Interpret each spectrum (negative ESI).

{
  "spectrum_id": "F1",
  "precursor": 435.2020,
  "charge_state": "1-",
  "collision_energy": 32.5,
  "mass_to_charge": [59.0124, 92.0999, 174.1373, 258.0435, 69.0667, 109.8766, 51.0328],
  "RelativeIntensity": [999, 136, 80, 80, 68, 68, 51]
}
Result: Best ion formula, uncertain: C23H31O8-. tR 207 s.

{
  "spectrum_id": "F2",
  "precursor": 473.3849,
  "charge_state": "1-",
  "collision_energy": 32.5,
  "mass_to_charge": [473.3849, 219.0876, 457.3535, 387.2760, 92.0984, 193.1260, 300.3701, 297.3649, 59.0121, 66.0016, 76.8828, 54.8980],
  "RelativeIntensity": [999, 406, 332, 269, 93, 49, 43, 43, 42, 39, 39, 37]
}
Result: Ranked ion formulas (unconfirmed): C28H49N4O2- (56% of fragment height). tR 209 s.

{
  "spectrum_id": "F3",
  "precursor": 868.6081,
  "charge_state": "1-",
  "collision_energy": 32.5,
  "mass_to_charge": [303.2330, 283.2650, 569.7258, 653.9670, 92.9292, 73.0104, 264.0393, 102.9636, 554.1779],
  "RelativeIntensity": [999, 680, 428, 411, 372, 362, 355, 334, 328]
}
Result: Best ion formula, uncertain: C48H87NO10P-. tR 213 s.

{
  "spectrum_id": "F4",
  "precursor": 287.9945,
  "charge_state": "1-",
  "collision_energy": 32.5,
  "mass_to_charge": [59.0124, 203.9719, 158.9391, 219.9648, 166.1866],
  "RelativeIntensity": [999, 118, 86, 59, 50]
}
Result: Ranked ion formulas (unconfirmed): C8H8N3O5P2- (64% of fragment height). tR 214 s.

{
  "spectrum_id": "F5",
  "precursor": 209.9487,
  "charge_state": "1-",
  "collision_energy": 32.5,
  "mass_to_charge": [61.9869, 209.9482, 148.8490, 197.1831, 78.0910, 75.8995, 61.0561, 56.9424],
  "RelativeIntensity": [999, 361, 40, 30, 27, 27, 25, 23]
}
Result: Reads as inorganic or metal-containing ion. tR 215 s.

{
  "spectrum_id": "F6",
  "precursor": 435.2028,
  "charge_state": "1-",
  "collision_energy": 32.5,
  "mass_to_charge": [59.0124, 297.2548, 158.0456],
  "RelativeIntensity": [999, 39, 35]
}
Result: Best ion formula, uncertain: C23H31O8-. A better scan would help confirm this. tR 216 s.

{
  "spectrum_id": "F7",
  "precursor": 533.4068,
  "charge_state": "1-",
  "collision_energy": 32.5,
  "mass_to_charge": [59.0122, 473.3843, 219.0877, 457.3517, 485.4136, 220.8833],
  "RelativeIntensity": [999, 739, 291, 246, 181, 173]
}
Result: Mass differences fit C2H4O2 to 473.3843. Ranked ion formulas (unconfirmed): C30H53N4O4- (77% of fragment height). Top candidate: [M-H]- of C30H54N4O4. If C30H53N4O4-: main product ions: 473.3843 C28H49N4O2-, 457.3517 C27H45N4O2-, 219.0877 C10H11N4O2-. tR 216 s.

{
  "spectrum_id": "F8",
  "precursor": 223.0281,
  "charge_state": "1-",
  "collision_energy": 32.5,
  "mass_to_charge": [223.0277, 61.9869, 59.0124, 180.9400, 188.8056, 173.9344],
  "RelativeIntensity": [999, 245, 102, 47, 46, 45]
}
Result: Reads as inorganic or metal-containing ion. tR 219 s.

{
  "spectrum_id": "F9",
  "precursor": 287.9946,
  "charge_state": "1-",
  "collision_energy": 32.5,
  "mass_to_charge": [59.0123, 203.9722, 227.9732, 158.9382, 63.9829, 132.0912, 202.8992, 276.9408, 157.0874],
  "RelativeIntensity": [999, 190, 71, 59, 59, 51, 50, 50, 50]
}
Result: Ranked ion formulas (unconfirmed): C8H8N3O5P2- (55% of fragment height). tR 222 s.

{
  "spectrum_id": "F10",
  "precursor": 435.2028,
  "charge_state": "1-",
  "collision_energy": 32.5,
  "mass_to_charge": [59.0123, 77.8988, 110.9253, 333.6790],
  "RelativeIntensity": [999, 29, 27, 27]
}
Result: Best ion formula, uncertain: C23H31O8-. A better scan would help confirm this. Some main peaks are unassigned, so the spectrum may be mixed. tR 224 s.

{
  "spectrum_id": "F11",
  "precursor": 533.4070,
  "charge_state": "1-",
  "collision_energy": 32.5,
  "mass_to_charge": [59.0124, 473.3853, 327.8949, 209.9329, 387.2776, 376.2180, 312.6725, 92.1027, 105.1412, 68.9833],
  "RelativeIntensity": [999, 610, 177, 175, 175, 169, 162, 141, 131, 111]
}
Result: Best ion formula, uncertain: C30H53N4O4-. A better scan would help confirm this. tR 225 s.

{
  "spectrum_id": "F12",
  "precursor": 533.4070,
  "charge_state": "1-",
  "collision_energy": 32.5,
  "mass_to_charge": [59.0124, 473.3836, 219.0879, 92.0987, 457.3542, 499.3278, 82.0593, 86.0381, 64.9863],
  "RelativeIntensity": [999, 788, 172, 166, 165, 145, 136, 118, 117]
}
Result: Best ion formula, uncertain: C30H53N4O4-. A better scan would help confirm this. tR 233 s.
Fragment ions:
- 219.0879: C10H11N4O2-
- 473.3836: C28H49N4O2- (C2H4O2 lost)

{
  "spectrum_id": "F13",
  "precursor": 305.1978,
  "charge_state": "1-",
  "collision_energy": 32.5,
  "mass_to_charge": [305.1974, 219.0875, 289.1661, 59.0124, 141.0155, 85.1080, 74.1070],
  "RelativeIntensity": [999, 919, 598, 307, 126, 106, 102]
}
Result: Ranked ion formulas (unconfirmed): C16H25N4O2- (70% of fragment height). Top candidate: [M-H]- of C16H26N4O2. If C16H25N4O2-: main product ions: 289.1661 C15H21N4O2-, 219.0875 C10H11N4O2-. tR 233 s.

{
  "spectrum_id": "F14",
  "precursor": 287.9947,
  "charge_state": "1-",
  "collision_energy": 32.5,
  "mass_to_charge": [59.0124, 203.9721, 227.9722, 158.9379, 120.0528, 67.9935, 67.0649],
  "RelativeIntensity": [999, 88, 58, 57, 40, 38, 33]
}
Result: Ranked ion formulas (unconfirmed): C8H8N3O5P2- (65% of fragment height). tR 239 s.

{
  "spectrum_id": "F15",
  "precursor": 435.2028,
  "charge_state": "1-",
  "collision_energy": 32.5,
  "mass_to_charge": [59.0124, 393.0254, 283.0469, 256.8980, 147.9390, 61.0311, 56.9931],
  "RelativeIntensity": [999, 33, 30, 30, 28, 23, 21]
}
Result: Best ion formula, uncertain: C23H31O8-. A better scan would help confirm this. tR 241 s.

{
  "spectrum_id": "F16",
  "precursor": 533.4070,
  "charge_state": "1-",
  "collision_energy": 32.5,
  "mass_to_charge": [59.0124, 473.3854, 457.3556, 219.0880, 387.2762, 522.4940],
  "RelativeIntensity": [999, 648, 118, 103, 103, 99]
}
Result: Best ion formula, uncertain: C30H53N4O4-. A better scan would help confirm this. tR 241 s.
Fragment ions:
- 219.0880: C10H11N4O2-
- 457.3556: C29H47NO3-•

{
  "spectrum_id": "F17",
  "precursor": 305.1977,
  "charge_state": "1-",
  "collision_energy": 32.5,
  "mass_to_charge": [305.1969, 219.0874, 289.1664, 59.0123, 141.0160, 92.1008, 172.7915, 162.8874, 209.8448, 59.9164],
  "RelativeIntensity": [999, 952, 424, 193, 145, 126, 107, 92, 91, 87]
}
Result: Ranked ion formulas (unconfirmed): C16H25N4O2- (51% of fragment height). tR 242 s.

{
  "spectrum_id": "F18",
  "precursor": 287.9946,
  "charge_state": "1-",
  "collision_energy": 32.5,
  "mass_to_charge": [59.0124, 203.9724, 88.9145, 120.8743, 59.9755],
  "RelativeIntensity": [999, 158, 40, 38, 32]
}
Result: Ranked ion formulas (unconfirmed): C10H8Cl2N3O3- (71% of fragment height). tR 247 s.

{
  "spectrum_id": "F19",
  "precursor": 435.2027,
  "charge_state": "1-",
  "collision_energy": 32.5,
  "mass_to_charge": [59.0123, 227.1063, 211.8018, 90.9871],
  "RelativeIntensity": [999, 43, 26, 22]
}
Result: Best ion formula, uncertain: C23H31O8-. A better scan would help confirm this. Some main peaks are unassigned, so the spectrum may be mixed. tR 249 s.

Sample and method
Species: Homo sapiens
Acquired on: Thermo Q Exactive Orbitrap
Material: cultured CD34+-derived reticulocytes
Method: lipidomics, negative mode
Extract: MeOH:MeCN:H2O (5:3:2)
Project: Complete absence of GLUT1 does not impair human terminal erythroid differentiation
